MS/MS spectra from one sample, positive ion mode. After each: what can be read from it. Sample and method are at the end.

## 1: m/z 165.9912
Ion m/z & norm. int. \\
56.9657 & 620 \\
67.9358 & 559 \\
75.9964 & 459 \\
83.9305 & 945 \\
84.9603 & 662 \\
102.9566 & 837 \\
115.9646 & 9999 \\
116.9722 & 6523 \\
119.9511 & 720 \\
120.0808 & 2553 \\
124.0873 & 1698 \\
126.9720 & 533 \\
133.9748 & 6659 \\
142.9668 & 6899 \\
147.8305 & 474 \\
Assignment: Reads as inorganic or metal-containing ion. (p = 0.80). Observed at 8.4 min.

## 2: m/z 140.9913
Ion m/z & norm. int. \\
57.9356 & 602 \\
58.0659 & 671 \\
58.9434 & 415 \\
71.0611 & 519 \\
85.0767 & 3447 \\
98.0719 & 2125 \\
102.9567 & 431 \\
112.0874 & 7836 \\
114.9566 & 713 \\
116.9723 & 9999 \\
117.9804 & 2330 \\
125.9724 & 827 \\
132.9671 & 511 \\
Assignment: Reads as inorganic or metal-containing ion. (p = 0.80). Observed at 8.4 min.

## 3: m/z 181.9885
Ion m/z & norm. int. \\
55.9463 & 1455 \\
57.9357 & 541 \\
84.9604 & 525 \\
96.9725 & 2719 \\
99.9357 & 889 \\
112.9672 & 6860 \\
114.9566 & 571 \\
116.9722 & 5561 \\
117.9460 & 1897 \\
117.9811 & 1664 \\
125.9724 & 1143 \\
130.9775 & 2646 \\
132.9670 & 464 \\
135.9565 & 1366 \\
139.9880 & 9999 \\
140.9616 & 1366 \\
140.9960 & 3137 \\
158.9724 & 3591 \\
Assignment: Reads as inorganic or metal-containing ion. (p = 0.80). Observed at 8.4 min.

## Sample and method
Species: Solanum tuberosum
Instrument: Orbitrap
Extract: methanol with 1% acetic acid
Material: tuber skin (periderm)
Keywords: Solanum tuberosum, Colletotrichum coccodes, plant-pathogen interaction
